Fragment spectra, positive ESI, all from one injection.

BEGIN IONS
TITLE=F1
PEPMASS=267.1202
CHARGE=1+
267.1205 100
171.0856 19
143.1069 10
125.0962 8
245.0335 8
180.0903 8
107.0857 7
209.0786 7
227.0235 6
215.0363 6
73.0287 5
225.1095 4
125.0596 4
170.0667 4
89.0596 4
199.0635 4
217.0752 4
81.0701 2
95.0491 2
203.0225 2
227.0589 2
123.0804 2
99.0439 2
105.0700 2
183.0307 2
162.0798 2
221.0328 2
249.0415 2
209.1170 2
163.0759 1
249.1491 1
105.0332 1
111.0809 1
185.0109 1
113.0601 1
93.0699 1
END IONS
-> Ion C12H20NaO5+, likely [M+Na]+ of C12H20O5; structure open. Retention 58 s.

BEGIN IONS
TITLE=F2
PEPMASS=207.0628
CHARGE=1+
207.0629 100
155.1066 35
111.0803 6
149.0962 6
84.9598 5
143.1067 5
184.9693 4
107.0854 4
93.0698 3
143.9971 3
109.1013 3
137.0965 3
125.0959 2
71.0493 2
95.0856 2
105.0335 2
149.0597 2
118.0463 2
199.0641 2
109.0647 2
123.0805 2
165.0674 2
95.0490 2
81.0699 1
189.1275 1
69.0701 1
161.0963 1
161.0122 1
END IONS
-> Best ion formula, uncertain: C9H12NaO4+. Retention 64 s.

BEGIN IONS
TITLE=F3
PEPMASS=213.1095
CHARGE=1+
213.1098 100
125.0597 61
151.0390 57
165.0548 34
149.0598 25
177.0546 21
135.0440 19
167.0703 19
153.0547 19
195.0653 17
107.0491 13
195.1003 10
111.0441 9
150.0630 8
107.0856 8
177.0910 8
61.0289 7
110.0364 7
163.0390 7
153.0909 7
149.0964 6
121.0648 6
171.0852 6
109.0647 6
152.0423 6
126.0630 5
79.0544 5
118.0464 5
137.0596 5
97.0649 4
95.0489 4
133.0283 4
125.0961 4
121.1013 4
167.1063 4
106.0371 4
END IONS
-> Best ion formula, uncertain: C9H18NaO4+. The call may need more than this one scan. Some main peaks are unassigned, so the spectrum may be mixed. Retention 62 s.

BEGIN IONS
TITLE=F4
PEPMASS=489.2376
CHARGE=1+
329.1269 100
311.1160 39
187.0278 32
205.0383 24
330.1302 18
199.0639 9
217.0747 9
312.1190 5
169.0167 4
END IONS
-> Tentative formulas, best first: C21H37N4O7S+, score 0.09. Retention 61 s.

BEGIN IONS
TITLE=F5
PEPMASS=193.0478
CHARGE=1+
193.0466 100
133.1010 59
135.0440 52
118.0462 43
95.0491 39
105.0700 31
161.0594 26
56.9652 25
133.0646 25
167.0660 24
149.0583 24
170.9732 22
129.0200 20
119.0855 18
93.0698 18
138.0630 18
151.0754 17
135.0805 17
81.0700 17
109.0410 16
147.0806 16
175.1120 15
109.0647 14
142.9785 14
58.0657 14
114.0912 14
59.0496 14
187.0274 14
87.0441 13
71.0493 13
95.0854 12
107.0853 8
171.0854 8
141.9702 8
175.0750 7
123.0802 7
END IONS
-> Best ion formula, uncertain: C8H10NaO4+. Some main peaks are unassigned, so the spectrum may be mixed. Retention 64 s.

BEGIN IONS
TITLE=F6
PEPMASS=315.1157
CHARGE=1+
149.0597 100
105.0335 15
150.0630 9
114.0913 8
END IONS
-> Tentative formulas, best first: C11H20N2NaO7+, score 0.08. Retention 64 s.

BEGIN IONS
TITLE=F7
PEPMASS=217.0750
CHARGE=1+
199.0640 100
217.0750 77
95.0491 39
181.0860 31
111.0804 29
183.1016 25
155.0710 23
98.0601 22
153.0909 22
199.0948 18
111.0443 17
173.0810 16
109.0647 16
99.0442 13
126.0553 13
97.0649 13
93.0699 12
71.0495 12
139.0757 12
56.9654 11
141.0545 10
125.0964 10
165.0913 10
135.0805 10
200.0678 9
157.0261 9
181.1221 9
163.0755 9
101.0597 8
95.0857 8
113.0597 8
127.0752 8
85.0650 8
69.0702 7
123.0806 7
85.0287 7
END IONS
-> Precursor loses H2O to 199.0640. By mass alone: 126.0553 C6H8NO2+, 125.0964 C8H13O+, 111.0443 C6H7O2+, 95.0857 C7H11+, 93.0699 C7H9+, 85.0650 C5H9O+, 85.0287 C4H5O2+, 71.0495 C4H7O+, 69.0702 C5H9+. Retention 60 s.

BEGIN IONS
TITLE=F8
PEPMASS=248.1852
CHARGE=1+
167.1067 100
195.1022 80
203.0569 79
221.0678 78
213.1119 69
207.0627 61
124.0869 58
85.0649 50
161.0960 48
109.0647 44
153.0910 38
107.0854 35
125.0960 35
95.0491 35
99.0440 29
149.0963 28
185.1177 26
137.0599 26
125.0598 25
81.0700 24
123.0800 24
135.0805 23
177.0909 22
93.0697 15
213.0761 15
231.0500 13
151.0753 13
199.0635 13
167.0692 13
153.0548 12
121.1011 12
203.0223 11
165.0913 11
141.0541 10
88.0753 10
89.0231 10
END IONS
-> Ion C12H26NO4+, likely [M+NH4]+ of C12H22O4; structure open. Retention 58 s.

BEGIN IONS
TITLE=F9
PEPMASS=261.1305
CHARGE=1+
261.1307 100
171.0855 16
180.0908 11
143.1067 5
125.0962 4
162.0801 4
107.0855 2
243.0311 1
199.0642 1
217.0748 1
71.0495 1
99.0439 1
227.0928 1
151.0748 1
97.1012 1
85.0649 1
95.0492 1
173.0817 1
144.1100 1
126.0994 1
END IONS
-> Ion formula C10H22NaO6+; adduct and structure open. Another ion of the same compound would help confirm this. Retention 63 s.

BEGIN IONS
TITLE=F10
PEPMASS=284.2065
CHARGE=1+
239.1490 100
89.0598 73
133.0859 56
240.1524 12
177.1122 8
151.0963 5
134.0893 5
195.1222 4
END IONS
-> [M+NH4]+ of C12H26O6; best candidate, uncertain: 3,6,9,12,15-Pentaoxaheptadecan-1-ol, CCOCCOCCOCCOCCOCCO. Class: Organooxygen compounds. Retention 61 s.
Annotated peaks: 89.0598 = C4H9O2+ (C8H21NO4 lost); 133.0859 = C6H13O3+ (C6H17NO3 lost); 151.0963 = C6H15O4+ (C6H15NO2 lost); 195.1222 = C8H19O5+ (C4H11NO lost); 239.1490 = C10H23O6+ (C2H7N lost)
Possible structures for C12H26O6 [M+NH4]+ (probability): 3,6,9,12,15-Pentaoxaheptadecan-1-ol, CCOCCOCCOCCOCCOCCO 55%; something else 45%

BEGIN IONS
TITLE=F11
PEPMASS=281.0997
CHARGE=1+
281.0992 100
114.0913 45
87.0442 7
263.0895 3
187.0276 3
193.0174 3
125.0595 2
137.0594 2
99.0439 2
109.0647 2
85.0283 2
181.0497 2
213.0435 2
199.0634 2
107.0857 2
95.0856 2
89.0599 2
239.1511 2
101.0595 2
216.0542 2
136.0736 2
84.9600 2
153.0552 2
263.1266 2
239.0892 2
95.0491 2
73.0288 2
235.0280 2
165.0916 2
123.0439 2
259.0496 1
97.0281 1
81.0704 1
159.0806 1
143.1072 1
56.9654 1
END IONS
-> Best ion formula, uncertain: C12H18NaO6+. A better scan would help confirm this. Retention 65 s.

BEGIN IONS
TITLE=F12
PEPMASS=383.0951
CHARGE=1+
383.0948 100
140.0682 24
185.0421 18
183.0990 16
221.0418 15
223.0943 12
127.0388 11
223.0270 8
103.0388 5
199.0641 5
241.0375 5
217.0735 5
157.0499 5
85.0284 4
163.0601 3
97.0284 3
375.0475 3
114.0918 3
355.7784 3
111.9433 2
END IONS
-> Ion C15H20NaO10+, likely [M+Na]+ of C15H20O10; structure open. Retention 63 s.
Annotated peaks: 85.0284 = C4H5O2+; 97.0284 = C5H5O2+; 103.0388 = C4H7O3+; 127.0388 = C6H7O3+; 157.0499 = C7H9O4+; 163.0601 = C6H11O5+; 183.0990 = C8H16NaO3+ (C7H4O7 lost); 185.0421 = C6H10NaO5+ (C9H10O5 lost); 221.0418 = C9H10NaO5+ (C6H10O5 lost); 223.0943 = C10H16NaO4+ (C5H4O6 lost); 383.0948 = C15H20NaO10+ precursor
Possible structures for C15H20O10 [M+Na]+ (probability): Glucosyringic acid, COc1cc(C(=O)O)cc(OC)c1OC1OC(CO)C(O)C(O)C1O 6%; Benzoic acid + 1O, 2MeO, O-Hex, COc1cc(C(=O)OC2OC(CO)C(O)C(O)C2O)cc(OC)c1O 4%; something else 90%

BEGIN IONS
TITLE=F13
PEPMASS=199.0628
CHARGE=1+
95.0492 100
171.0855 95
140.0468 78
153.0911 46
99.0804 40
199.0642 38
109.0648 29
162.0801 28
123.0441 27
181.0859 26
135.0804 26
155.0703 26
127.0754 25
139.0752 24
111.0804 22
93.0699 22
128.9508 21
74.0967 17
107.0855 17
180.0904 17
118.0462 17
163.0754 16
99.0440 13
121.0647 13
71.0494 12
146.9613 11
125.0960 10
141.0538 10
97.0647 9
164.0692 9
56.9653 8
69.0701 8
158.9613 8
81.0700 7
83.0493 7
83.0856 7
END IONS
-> By mass alone: 107.0855 C8H11+, 93.0699 C7H9+, 83.0856 C6H11+, 83.0493 C5H7O+, 81.0700 C6H9+, 71.0494 C4H7O+, 69.0701 C5H9+. Retention 62 s.

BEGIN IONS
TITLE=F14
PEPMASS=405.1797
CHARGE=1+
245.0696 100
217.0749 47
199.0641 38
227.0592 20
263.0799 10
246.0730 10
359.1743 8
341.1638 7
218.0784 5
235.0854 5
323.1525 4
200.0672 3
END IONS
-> Tentative formulas, best first: C16H29N4O6S+, score 0.20. Retention 59 s.

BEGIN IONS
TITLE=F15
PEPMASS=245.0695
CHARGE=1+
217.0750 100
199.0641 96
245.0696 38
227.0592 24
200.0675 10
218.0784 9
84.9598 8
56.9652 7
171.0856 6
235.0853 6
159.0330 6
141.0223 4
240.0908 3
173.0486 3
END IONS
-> Likely metal adduct ion. Retention 58 s.

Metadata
Species: Homo sapiens
Acquired on: Q Exactive
Time: day 12
Material: arm skin swab
Extract: ethanol-water (9:1)
Method: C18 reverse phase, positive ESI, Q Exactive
